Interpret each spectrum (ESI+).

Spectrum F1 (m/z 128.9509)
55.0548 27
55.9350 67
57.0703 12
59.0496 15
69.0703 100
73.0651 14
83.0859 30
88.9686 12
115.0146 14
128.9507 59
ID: Unassigned. Retention time: 6.5 min.

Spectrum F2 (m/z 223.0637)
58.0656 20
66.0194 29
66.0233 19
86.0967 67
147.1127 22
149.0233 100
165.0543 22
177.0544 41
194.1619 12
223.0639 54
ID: Small ions: 58.0656 C3H8N+. Retention time: 6.5 min.

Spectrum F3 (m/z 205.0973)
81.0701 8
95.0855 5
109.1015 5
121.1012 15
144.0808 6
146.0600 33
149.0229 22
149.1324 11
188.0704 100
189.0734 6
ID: Tentatively Tryptophan, NC(Cc1c[nH]c2ccccc12)C(=O)O (C11H12N2O2, [M+H]+). (p = 0.57). Retention time: 6.6 min.
Annotated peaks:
81.0701 = C6H9+
95.0855 = C7H11+
109.1015 = C8H13+
121.1012 = C9H13+
144.0808 = C10H10N+
146.0600 = C9H8NO+
188.0704 = C11H10NO2+
Candidates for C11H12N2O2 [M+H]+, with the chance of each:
Tryptophan, NC(Cc1c[nH]c2ccccc12)C(=O)O (57%)
2-(1H-indol-3-ylmethylamino)acetic acid, O=C(O)CNCc1c[nH]c2ccccc12 (9%)
none of these (34%)

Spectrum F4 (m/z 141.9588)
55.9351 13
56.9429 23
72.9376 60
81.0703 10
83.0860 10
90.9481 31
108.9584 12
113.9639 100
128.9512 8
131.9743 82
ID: Probably not a sample metabolite as such: iron adduct ion, FeC3H4NO2+. (p = 0.93). Retention time: 6.8 min.

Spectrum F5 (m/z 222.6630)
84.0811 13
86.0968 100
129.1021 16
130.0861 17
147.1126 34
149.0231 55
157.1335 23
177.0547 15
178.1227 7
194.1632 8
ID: Unknown. Retention time: 6.8 min.

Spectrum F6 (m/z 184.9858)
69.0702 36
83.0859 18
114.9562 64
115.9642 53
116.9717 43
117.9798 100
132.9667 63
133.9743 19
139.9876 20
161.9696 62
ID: Likely inorganic or metal-containing ion. (p = 0.80). Retention time: 6.8 min.

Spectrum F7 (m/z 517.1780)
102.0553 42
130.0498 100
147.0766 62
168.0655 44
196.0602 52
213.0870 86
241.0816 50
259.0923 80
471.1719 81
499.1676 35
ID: Best ion formula, uncertain: C20H29N4O12+. Likely class: Carboxylic acids and derivatives. (p = 0.80). Retention time: 6.9 min.
Annotated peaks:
102.0553 = C4H8NO2+
130.0498 = C5H8NO3+
147.0766 = C5H11N2O3+
168.0655 = C8H10NO3+
196.0602 = C9H10NO4+
213.0870 = C9H13N2O4+
241.0816 = C10H13N2O5+
259.0923 = C10H15N2O6+
471.1719 = C19H27N4O10+
499.1676 = C20H27N4O11+

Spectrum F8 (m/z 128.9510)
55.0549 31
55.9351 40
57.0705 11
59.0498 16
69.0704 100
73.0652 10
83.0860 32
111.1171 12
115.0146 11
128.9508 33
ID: No annotation. Retention time: 6.9 min.

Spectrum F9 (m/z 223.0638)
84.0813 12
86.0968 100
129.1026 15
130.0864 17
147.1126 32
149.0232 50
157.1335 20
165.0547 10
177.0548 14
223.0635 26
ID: Small ions: 84.0813 C5H10N+. Retention time: 7.0 min.

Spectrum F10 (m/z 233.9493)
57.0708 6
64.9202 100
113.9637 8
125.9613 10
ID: Likely inorganic or metal-containing ion. (p = 0.65). Retention time: 7.0 min.

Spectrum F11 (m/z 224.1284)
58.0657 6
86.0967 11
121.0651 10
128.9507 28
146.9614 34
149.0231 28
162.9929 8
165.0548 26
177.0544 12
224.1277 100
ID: Best ion formula, uncertain: C12H18NO3+. This spectrum alone may not be enough to confirm it. Retention time: 7.0 min.

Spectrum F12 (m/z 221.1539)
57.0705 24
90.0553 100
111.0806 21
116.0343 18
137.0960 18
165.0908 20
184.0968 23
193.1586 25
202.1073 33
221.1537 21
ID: Likely formula C14H20O2 ([M+H]+, ion C14H21O2+). Retention time: 7.1 min.

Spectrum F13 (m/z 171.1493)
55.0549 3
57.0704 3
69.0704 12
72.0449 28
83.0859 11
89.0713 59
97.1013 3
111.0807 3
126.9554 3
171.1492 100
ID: Tentatively 3-Cyclohexyl-1,1-dimethylurea, CN(C)C(=O)NC1CCCCC1 (C9H18N2O, [M+H]+). (p = 0.61). Retention time: 7.3 min.
Annotated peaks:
55.0549 = C4H7+
57.0704 = C4H9+
69.0704 = C5H9+
72.0449 = C3H6NO+
83.0859 = C6H11+
89.0713 = C3H9N2O+
97.1013 = C7H13+
111.0807 = C7H11O+
171.1492 = C9H19N2O+ precursor
Candidates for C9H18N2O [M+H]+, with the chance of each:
3-Cyclohexyl-1,1-dimethylurea, CN(C)C(=O)NC1CCCCC1 (61%)
none of these (39%)

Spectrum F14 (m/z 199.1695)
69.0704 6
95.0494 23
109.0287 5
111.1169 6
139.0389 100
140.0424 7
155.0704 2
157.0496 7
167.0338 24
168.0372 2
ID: Best ion formula, uncertain: C12H23O2+. This spectrum alone may not be enough to confirm it. Much of the strong signal is not assigned to this ion. Retention time: 7.4 min.

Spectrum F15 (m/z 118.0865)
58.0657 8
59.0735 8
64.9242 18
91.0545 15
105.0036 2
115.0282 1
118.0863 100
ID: Best ion formula, uncertain: C5H12NO2+. Retention time: 7.4 min.

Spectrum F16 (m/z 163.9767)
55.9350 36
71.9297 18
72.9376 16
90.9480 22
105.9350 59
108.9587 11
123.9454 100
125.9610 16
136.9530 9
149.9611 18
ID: Likely inorganic or metal-containing ion. (p = 0.80). Retention time: 7.5 min.

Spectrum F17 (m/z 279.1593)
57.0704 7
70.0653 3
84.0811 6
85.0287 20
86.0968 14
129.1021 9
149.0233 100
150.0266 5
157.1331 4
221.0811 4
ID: Small ions: 86.0968 C5H12N+, 85.0287 C4H5O2+, 84.0811 C5H10N+, 57.0704 C4H9+. Retention time: 7.6 min.

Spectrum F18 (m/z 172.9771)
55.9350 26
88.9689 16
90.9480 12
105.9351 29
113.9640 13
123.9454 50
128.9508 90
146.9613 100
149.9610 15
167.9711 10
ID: Likely inorganic or metal-containing ion. (p = 0.80). Retention time: 7.6 min.

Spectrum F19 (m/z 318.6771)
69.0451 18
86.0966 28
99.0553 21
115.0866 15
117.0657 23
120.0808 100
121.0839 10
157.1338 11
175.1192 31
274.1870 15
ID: Small ions: 117.0657 C4H9N2O2+, 115.0866 C5H11N2O+, 99.0553 C4H7N2O+, 86.0966 C5H12N+, 69.0451 C3H5N2+. Retention time: 7.7 min.

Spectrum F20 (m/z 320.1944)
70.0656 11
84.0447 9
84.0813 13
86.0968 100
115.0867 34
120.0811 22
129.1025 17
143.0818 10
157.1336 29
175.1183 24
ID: Small ions: 157.1336 C8H17N2O+, 143.0818 C6H11N2O2+, 129.1025 C6H13N2O+, 120.0811 C8H10N+, 115.0867 C5H11N2O+, 86.0968 C5H12N+, 84.0813 C5H10N+, 84.0447 C4H6NO+, 70.0656 C4H8N+. Retention time: 7.7 min.

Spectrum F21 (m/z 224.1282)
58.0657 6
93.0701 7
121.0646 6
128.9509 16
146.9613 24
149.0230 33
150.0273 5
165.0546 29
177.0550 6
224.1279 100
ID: Best ion formula, uncertain: C12H18NO3+. This spectrum alone may not be enough to confirm it. Retention time: 7.8 min.

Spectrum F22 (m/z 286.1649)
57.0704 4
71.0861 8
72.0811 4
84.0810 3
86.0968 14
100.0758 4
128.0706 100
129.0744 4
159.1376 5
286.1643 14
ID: Best ion formula, uncertain: C14H24NO5+. This spectrum alone may not be enough to confirm it. (p = 0.64). Retention time: 7.8 min.
Annotated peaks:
57.0704 = C4H9+
71.0861 = C5H11+
86.0968 = C5H12N+
100.0758 = C5H10NO+
128.0706 = C6H10NO2+
159.1376 = C9H19O2+
286.1643 = C14H24NO5+ precursor

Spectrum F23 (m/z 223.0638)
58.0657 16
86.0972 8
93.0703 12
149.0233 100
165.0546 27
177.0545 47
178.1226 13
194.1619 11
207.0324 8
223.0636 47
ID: Small ions: 93.0703 C7H9+, 58.0657 C3H8N+. Retention time: 7.8 min.

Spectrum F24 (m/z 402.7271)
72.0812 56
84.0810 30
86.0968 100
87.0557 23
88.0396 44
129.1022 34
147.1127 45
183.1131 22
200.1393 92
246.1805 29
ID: Small ions: 147.1127 C6H15N2O2+, 129.1022 C6H13N2O+, 88.0396 C3H6NO2+, 87.0557 C3H7N2O+, 86.0968 C5H12N+, 84.0810 C5H10N+, 72.0812 C4H10N+. Retention time: 7.9 min.

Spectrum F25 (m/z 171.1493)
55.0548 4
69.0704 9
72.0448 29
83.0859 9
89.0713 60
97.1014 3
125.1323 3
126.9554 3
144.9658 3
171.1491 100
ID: Tentatively 3-Cyclohexyl-1,1-dimethylurea, CN(C)C(=O)NC1CCCCC1 (C9H18N2O, [M+H]+). (p = 0.61). Retention time: 7.9 min.
Annotated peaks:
55.0548 = C4H7+
69.0704 = C5H9+
72.0448 = C3H6NO+
83.0859 = C6H11+
89.0713 = C3H9N2O+
97.1014 = C7H13+
171.1491 = C9H19N2O+ precursor
Candidates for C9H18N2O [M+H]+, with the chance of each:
3-Cyclohexyl-1,1-dimethylurea, CN(C)C(=O)NC1CCCCC1 (61%)
none of these (39%)

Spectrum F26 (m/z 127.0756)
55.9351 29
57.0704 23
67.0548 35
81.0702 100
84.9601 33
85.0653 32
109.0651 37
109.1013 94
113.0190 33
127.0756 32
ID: Likely formula C7H10O2 ([M+H]+, ion C7H11O2+). (p = 0.86). Retention time: 7.9 min.
Annotated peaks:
57.0704 = C4H9+
67.0548 = C5H7+
81.0702 = C6H9+
85.0653 = C5H9O+
109.0651 = C7H9O+
127.0756 = C7H11O2+ precursor

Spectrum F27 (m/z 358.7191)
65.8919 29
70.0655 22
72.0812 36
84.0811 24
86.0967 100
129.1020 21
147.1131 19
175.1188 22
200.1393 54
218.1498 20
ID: Small ions: 147.1131 C6H15N2O2+, 86.0967 C5H12N+, 84.0811 C5H10N+, 72.0812 C4H10N+, 70.0655 C4H8N+. Retention time: 8.0 min.

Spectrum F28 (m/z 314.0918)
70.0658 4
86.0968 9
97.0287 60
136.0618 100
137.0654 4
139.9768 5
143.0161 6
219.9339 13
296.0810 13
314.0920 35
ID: Likely 5'-Deoxy-5'-(methylsulfinyl)adenosine, C[S+]([O-])CC1OC(n2cnc3c(N)ncnc32)C(O)C1O (C11H15N5O4S, [M+H]+). Likely class: 5'-deoxyribonucleosides. (p = 0.70). Retention time: 8.0 min.
Annotated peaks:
70.0658 = C4H8N+
86.0968 = C5H12N+
97.0287 = C5H5O2+
136.0618 = C5H6N5+ protonated adenine
143.0161 = C6H7O2S+
296.0810 = C11H14N5O3S+
314.0920 = C11H16N5O4S+ precursor
Candidates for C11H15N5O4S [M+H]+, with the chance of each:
5'-Deoxy-5'-(methylsulfinyl)adenosine, C[S+]([O-])CC1OC(n2cnc3c(N)ncnc32)C(O)C1O (70%)
none of these (30%)

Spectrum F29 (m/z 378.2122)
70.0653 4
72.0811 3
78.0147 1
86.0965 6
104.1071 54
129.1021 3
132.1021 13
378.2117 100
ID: Formula candidates: C17H32NO8+ (score 0.87, explains 86%). Small ions: 132.1021 C6H14NO2+, 104.1071 C5H14NO+, 86.0965 C5H12N+, 72.0811 C4H10N+, 70.0653 C4H8N+. Retention time: 8.0 min.

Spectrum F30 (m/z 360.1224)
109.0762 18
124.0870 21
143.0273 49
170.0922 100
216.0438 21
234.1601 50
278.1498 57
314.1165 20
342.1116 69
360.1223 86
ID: Likely formula C14H21N3O6S ([M+H]+, ion C14H22N3O6S+). (p = 0.78). Retention time: 8.1 min.
Annotated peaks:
109.0762 = C6H9N2+
124.0870 = C6H10N3+
143.0273 = C5H7N2OS+
170.0922 = C7H12N3O2+
216.0438 = C7H10N3O3S+
234.1601 = C13H20N3O+
278.1498 = C14H20N3O3+
314.1165 = C13H20N3O4S+
342.1116 = C14H20N3O5S+
360.1223 = C14H22N3O6S+ precursor

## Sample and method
Organism or sample type: Pavona decussata
Instrument: ThermoTM Q-ExactiveTM mass spectrometer
Preparation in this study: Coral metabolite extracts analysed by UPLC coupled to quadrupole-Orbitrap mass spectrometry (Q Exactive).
Sample metadata: material: coral
Project: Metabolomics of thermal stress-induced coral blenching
